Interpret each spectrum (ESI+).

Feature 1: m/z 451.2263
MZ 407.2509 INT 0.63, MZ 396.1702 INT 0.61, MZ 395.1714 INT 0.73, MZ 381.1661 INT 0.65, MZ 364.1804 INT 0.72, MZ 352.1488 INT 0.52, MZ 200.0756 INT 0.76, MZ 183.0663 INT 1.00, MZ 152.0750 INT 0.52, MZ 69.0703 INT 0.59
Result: Small ions: 69.0703 C5H9+. Formula: undetermined. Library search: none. Retention time: 110 s.

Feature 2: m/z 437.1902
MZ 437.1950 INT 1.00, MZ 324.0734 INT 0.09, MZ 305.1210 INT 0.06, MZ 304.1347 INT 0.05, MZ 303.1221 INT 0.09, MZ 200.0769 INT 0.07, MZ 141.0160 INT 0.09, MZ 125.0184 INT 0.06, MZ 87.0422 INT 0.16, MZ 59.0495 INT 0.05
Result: Ion formula probably C24H30NaO6+. Another ion of the same compound would help confirm this. Retention time: 127 s.
Fragment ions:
- 437.1950 = C24H30NaO6+ (precursor)
- 141.0160 = C4H6NaO4+
- 87.0422 = C4H7O2+
- 59.0495 = C3H7O+

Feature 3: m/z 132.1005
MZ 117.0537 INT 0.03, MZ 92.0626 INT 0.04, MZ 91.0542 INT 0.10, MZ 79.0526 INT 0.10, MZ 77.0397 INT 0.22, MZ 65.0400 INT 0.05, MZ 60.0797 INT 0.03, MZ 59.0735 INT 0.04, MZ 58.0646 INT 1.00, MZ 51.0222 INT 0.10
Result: C6H14NO2+; most likely C6H13NO2 as [M+H]+. No structure assigned. Retention time: 96 s.
Fragment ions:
- 79.0526 = C6H7+ (2 H2O + NH3 lost)
- 58.0646 = C3H8N+ (C3H6O2 lost)
- 51.0222 = C4H3+ (C2H11NO2 lost)
Structure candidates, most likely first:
- Alanine betaine, CC(C(=O)[O-])[N+](C)(C)C as [M+H]+ 0.29
- (2-methoxy-2-oxoethyl)-trimethylazanium, COC(=O)C[N+](C)(C)C as [M]+ 0.07
- Beta-alanine betaine, C[N+](C)(C)CCC(=O)[O-] as [M+H]+ 0.04
- (3-hydroxy-2-oxopropyl)-trimethylazanium, C[N+](C)(C)CC(=O)CO as [M]+ 0.04
- not listed 0.56

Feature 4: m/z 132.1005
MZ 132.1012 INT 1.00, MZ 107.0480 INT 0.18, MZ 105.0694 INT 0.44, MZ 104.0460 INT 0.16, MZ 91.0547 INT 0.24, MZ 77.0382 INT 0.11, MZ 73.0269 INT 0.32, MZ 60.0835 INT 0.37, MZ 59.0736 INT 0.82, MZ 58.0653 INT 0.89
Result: Composition C6H14NO2+; not identified further. This scan alone may not settle the call. Retention time: 96 s.
Fragment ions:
- 132.1012 = C6H14NO2+ (precursor)
- 73.0269 = C3H5O2+ (C3H9N lost)
- 58.0653 = C3H8N+ (C3H6O2 lost)
Structure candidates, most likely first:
- (2-hydroxy-3-oxopropyl)-trimethylazanium, C[N+](C)(C)CC(O)C=O as [M]+ 0.17
- Beta-alanine betaine, C[N+](C)(C)CCC(=O)[O-] as [M+H]+ 0.13
- not listed 0.70

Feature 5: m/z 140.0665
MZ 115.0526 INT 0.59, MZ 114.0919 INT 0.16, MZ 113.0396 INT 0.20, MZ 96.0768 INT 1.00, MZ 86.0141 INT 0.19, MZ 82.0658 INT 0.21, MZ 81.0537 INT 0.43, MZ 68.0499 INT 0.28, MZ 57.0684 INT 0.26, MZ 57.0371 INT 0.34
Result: Ion formula probably C5H11NNaO2+. This scan alone may not settle the call. Retention time: 101 s.
Fragment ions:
- 96.0768 = C4H11NNa+ (CO2 lost)
- 82.0658 = C5H8N+ (H3NaO2 lost)
- 68.0499 = C4H6N+ (CH5NaO2 lost)
- 57.0684 = C4H9+ (CH2NNaO2 lost)

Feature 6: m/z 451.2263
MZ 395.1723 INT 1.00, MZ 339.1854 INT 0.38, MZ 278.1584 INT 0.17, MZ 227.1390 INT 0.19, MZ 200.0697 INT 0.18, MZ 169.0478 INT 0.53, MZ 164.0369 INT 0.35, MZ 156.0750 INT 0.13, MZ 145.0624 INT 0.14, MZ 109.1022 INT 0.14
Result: Composition C22H36NaO8+; not identified further. Another ion of the same compound would help confirm this. Retention time: 110 s.

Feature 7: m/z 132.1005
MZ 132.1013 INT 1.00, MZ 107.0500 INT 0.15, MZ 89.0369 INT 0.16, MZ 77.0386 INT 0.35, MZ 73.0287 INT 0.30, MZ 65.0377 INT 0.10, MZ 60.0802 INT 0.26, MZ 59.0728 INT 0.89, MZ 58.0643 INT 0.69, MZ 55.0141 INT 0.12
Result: C6H14NO2+; most likely C6H13NO2 as [M+H]+. No structure assigned. Retention time: 109 s.
Fragment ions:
- 132.1013 = C6H14NO2+ (precursor)
- 73.0287 = C3H5O2+ (C3H9N lost)
- 65.0377 = C5H5+ (CH9NO2 lost)
- 60.0802 = C3H10N+ (C3H4O2 lost)
- 58.0643 = C3H8N+ (C3H6O2 lost)
Structure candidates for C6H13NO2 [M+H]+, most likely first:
- Beta-alanine betaine, C[N+](C)(C)CCC(=O)[O-] 0.54
- not listed 0.46

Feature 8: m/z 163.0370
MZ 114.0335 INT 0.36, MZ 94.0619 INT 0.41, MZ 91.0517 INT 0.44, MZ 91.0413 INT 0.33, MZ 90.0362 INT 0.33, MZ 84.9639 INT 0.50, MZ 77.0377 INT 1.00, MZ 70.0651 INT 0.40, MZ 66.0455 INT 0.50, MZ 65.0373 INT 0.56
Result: Neutral losses: C3H2O3 to 77.0377. Formula: undetermined. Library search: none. Retention time: 104 s.

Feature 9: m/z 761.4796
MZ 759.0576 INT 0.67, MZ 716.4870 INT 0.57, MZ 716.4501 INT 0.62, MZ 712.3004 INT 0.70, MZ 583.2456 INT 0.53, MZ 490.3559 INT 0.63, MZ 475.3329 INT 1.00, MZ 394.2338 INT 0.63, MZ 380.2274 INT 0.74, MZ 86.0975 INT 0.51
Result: Small ions: 86.0975 C5H12N+. Commonly read as 86.0975 (leucine or isoleucine immonium), though other structures fit. Formula: undetermined. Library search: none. Retention time: 110 s.

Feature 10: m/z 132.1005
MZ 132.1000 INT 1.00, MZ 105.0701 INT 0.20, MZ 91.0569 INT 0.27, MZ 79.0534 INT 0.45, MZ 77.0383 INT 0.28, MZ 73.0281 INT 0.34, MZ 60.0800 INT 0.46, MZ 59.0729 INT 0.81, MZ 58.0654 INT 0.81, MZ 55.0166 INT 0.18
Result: C6H14NO2+; most likely C6H13NO2 as [M+H]+. No structure assigned. Retention time: 92 s.
Fragment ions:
- 132.1000 = C6H14NO2+ (precursor)
- 79.0534 = C6H7+ (2 H2O + NH3 lost)
- 73.0281 = C3H5O2+ (C3H9N lost)
- 60.0800 = C3H10N+ (C3H4O2 lost)
- 58.0654 = C3H8N+ (C3H6O2 lost)
- 55.0166 = C3H3O+ (C3H11NO lost)

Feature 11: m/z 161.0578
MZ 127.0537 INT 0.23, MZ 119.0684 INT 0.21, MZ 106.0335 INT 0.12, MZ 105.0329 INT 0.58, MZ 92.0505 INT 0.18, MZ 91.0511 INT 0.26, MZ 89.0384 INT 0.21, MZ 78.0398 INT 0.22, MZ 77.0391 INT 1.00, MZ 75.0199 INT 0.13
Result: C10H9O2+; most likely C10H8O2 as [M+H]+. No structure assigned. This scan alone may not settle the call. Retention time: 96 s.
Fragment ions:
- 105.0329 = C7H5O+ (C3H4O lost)
- 89.0384 = C7H5+ (C3H4O2 lost)
- 77.0391 = C6H5+ (C4H4O2 lost)

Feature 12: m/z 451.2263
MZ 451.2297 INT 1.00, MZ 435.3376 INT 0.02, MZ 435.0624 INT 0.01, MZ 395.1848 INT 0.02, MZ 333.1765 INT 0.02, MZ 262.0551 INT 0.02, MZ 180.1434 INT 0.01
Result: Composition C22H36NaO8+; not identified further. Another ion of the same compound would help confirm this. Retention time: 110 s.

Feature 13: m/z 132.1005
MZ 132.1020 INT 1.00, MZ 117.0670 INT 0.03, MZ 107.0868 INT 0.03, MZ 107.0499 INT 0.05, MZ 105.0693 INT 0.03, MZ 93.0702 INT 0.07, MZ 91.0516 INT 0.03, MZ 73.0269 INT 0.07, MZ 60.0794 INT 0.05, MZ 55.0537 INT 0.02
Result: Ion formula probably C6H14NO2+. Retention time: 102 s.

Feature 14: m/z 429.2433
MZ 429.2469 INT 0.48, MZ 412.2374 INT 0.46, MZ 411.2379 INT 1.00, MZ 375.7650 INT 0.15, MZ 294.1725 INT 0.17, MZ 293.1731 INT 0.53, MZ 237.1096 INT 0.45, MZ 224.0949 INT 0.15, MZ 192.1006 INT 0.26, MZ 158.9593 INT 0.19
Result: C22H37O8+; most likely C22H36O8 as [M+H]+. No structure assigned. This scan alone may not settle the call. Retention time: 110 s.
Fragment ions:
- 429.2469 = C22H37O8+ (precursor)
- 411.2379 = C22H35O7+ (H2O lost)
- 293.1731 = C17H25O4+ (C5H12O4 lost)
- 237.1096 = C13H17O4+ (C9H20O4 lost)

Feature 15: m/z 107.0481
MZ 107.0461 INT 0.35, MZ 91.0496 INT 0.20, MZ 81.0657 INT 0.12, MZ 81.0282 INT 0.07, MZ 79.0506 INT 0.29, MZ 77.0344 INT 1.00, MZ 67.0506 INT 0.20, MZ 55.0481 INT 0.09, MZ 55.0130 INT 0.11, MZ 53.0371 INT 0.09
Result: Composition C7H7O+; not identified further. Retention time: 122 s.

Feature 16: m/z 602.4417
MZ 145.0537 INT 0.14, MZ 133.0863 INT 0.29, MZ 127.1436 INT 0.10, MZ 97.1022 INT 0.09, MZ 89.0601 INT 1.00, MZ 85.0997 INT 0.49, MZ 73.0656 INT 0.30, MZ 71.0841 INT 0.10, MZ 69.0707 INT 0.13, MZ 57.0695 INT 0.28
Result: C29H64NO11+; most likely C29H60O11 as [M+NH4]+. No structure assigned. Likely class: Organooxygen compounds. This scan alone may not settle the call. Retention time: 133 s.
Fragment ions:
- 133.0863 = C6H13O3+
- 97.1022 = C7H13+
- 89.0601 = C4H9O2+
- 85.0997 = C6H13+
- 73.0656 = C4H9O+
- 71.0841 = C5H11+
- 69.0707 = C5H9+
- 57.0695 = C4H9+
Structure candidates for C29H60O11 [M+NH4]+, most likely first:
- CCCCCCCCCOCCOCCOCCOCCOCCOCCOCCOCCOCCOCCO 0.34
- not listed 0.66

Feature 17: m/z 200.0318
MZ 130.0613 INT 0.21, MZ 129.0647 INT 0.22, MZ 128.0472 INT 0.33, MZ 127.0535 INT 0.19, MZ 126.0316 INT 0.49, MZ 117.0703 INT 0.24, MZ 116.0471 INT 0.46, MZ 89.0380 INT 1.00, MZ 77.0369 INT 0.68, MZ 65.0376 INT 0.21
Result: Ion formula probably C9H7NNaO3+. Retention time: 98 s.

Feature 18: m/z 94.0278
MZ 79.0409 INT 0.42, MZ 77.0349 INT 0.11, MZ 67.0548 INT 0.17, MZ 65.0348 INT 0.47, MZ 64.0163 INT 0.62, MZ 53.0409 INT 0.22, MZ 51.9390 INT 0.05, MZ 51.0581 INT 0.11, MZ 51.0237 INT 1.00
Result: Ion formula probably C5H4NO+. This scan alone may not settle the call. Retention time: 94 s.

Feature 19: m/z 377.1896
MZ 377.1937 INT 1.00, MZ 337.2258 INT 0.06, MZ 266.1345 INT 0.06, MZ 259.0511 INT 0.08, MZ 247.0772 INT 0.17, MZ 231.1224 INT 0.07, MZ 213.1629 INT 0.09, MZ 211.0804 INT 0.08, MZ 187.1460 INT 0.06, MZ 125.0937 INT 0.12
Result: Formula: undetermined. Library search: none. Retention time: 105 s.

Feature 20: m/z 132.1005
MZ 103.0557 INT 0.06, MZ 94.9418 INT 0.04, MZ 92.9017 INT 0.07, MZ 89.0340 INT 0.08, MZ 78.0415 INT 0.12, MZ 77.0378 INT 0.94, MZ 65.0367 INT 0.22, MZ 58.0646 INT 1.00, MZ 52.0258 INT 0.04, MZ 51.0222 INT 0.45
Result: Composition C6H14NO2+; not identified further. This scan alone may not settle the call. Retention time: 121 s.
Fragment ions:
- 65.0367 = C5H5+ (CH9NO2 lost)
- 58.0646 = C3H8N+ (C3H6O2 lost)
- 51.0222 = C4H3+ (C2H11NO2 lost)
Structure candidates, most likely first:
- Alanine betaine, CC(C(=O)[O-])[N+](C)(C)C as [M+H]+ 0.30
- (2-methoxy-2-oxoethyl)-trimethylazanium, COC(=O)C[N+](C)(C)C as [M]+ 0.06
- Beta-alanine betaine, C[N+](C)(C)CCC(=O)[O-] as [M+H]+ 0.04
- (3-hydroxy-2-oxopropyl)-trimethylazanium, C[N+](C)(C)CC(=O)CO as [M]+ 0.03
- not listed 0.57

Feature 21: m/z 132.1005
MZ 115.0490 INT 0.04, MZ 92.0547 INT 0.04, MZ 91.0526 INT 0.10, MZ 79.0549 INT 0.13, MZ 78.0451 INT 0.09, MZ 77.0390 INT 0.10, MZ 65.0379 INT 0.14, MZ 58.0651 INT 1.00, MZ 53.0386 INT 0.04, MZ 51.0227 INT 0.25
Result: C6H14NO2+; most likely C6H13NO2 as [M+H]+. No structure assigned. Retention time: 100 s.
Fragment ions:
- 79.0549 = C6H7+ (2 H2O + NH3 lost)
- 65.0379 = C5H5+ (CH9NO2 lost)
- 58.0651 = C3H8N+ (C3H6O2 lost)
- 51.0227 = C4H3+ (C2H11NO2 lost)
Structure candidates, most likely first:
- Alanine betaine, CC(C(=O)[O-])[N+](C)(C)C as [M+H]+ 0.28
- (2-methoxy-2-oxoethyl)-trimethylazanium, COC(=O)C[N+](C)(C)C as [M]+ 0.07
- Beta-alanine betaine, C[N+](C)(C)CCC(=O)[O-] as [M+H]+ 0.04
- (3-hydroxy-2-oxopropyl)-trimethylazanium, C[N+](C)(C)CC(=O)CO as [M]+ 0.04
- not listed 0.57

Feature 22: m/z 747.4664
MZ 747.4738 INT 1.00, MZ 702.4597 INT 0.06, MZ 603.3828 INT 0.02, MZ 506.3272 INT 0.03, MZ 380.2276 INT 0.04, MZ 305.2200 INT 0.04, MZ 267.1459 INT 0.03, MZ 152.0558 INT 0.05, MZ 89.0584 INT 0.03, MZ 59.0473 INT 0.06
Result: Small ions: 89.0584 C4H9O2+. Commonly read as 89.0584 (polyethylene glycol unit), though other structures fit. Formula candidates: C43H63N4O7+ (score 0.20, explains 83%). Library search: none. Retention time: 105 s.

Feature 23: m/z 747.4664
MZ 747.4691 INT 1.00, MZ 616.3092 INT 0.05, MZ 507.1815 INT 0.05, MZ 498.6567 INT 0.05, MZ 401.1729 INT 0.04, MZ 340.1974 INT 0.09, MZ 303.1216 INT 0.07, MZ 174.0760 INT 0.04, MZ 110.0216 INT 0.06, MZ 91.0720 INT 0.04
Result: Formula: undetermined. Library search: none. Retention time: 107 s.

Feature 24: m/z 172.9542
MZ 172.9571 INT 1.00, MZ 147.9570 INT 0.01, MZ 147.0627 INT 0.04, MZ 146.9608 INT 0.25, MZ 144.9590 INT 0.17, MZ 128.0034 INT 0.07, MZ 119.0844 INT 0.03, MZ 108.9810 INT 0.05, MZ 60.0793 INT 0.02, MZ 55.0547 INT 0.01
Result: Likely inorganic or metal-containing ion. Retention time: 112 s.

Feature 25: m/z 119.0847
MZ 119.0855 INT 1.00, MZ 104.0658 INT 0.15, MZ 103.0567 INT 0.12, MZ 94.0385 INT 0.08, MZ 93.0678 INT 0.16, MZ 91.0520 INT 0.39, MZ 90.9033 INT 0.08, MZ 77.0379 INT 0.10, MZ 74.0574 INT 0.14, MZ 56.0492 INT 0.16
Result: Ion formula probably C9H11+. Much of the strong signal is not assigned to this ion. Retention time: 124 s.

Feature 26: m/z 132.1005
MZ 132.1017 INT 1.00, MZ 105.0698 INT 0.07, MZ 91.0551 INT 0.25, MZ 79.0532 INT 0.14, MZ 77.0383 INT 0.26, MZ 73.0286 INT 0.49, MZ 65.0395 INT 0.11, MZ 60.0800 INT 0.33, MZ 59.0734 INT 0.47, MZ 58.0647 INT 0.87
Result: C6H14NO2+; most likely C6H13NO2 as [M+H]+. No structure assigned. Retention time: 114 s.
Fragment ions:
- 132.1017 = C6H14NO2+ (precursor)
- 79.0532 = C6H7+ (2 H2O + NH3 lost)
- 73.0286 = C3H5O2+ (C3H9N lost)
- 65.0395 = C5H5+ (CH9NO2 lost)
- 60.0800 = C3H10N+ (C3H4O2 lost)
- 58.0647 = C3H8N+ (C3H6O2 lost)
Structure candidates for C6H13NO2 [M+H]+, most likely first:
- Beta-alanine betaine, C[N+](C)(C)CCC(=O)[O-] 0.54
- not listed 0.46

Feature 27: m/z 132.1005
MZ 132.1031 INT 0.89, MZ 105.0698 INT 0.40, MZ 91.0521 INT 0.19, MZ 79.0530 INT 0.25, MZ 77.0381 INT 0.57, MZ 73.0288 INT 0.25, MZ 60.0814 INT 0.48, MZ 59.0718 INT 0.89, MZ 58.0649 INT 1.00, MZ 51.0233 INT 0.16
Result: Small ions: 73.0288 C3H5O2+, 60.0814 C3H10N+, 58.0649 C3H8N+. Formula candidates: C6H14NO2+ (score 0.25, explains 55%). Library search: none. Retention time: 118 s.

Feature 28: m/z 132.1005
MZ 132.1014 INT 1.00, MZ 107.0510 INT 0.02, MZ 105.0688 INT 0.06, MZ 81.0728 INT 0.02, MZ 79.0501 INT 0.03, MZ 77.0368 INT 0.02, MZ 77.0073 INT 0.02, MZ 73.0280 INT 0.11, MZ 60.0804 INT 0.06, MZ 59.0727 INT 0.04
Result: Composition C6H14NO2+; not identified further. This scan alone may not settle the call. Retention time: 118 s.
Fragment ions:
- 132.1014 = C6H14NO2+ (precursor)
- 73.0280 = C3H5O2+ (C3H9N lost)
- 60.0804 = C3H10N+ (C3H4O2 lost)
Structure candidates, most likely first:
- (2-hydroxy-3-oxopropyl)-trimethylazanium, C[N+](C)(C)CC(O)C=O as [M]+ 0.17
- Beta-alanine betaine, C[N+](C)(C)CCC(=O)[O-] as [M+H]+ 0.13
- not listed 0.70

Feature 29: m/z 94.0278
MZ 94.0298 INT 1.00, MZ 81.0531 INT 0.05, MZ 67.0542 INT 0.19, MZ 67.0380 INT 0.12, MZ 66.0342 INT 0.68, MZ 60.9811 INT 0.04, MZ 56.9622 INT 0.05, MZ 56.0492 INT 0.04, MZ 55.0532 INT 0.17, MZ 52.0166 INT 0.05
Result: C5H4NO+; most likely C5H3NO as [M+H]+. No structure assigned. This scan alone may not settle the call. Retention time: 94 s.
Fragment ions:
- 94.0298 = C5H4NO+ (precursor)
- 66.0342 = C4H4N+ (CO lost)
- 52.0166 = C3H2N+ (C2H2O lost)
Structure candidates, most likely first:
- 5-aminopenta-2,4-diynal, NC#CC#CC=O as [M+H]+ 0.07
- Pyrrole-2-carboxylic acid, O=C(O)c1ccc[nH]1 as [M+H-H2O]+ 0.03
- N,N-diethynylformamide, C#CN(C#C)C=O as [M+H]+ 0.03
- O=c1c2cc[nH]c12 as [M+H]+ (in silico) 0.03
- not listed 0.84

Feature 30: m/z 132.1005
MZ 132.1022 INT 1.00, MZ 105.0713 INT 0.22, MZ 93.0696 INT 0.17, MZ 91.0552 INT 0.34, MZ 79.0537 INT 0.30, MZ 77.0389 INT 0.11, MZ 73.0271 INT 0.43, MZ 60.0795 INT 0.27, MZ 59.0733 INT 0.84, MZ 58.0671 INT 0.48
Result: Composition C6H14NO2+; not identified further. This scan alone may not settle the call. Retention time: 112 s.

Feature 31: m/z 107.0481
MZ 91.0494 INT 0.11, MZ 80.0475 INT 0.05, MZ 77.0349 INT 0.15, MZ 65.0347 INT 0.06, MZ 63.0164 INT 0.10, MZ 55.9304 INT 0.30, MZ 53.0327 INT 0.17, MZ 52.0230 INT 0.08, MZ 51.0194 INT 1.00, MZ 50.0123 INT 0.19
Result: Composition C7H7O+; not identified further. This scan alone may not settle the call. Much of the strong signal is not assigned to this ion. Retention time: 122 s.

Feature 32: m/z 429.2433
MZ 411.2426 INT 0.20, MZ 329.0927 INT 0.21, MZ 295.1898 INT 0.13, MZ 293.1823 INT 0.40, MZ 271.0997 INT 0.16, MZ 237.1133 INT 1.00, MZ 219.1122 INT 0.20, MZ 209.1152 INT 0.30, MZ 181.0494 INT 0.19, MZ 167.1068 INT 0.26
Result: C22H37O8+; most likely C22H36O8 as [M+H]+. No structure assigned. This scan alone may not settle the call. Retention time: 111 s.
Fragment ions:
- 295.1898 = C17H27O4+ (C5H10O4 lost)
- 237.1133 = C13H17O4+ (C9H20O4 lost)
- 209.1152 = C12H17O3+
- 181.0494 = C9H9O4+
- 167.1068 = C10H15O2+

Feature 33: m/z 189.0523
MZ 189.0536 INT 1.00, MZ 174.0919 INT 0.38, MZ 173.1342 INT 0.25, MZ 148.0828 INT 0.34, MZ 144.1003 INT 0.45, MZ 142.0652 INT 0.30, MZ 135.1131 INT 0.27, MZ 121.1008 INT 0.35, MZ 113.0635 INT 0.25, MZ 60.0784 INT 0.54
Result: Ion formula probably C11H9O3+. This scan alone may not settle the call. Much of the strong signal is not assigned to this ion. Retention time: 96 s.

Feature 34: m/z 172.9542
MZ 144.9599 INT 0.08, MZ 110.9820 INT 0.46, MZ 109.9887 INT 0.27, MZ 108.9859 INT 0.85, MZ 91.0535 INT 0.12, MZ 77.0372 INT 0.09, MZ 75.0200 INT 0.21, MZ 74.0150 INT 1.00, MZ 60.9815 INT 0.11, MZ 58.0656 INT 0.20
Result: Ion formula probably C7H3Cl2O+. Possibly formed in the source. Much of the strong signal is not assigned to this ion. Retention time: 112 s.

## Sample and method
Sample origin: Antarctic bacteria
Mass spectrometer: Agilent QTOF
Preparation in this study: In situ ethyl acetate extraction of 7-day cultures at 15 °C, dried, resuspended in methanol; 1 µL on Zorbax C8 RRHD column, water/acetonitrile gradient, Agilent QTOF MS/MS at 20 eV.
Medium: CGA
Treatment: untreated control
Dataset: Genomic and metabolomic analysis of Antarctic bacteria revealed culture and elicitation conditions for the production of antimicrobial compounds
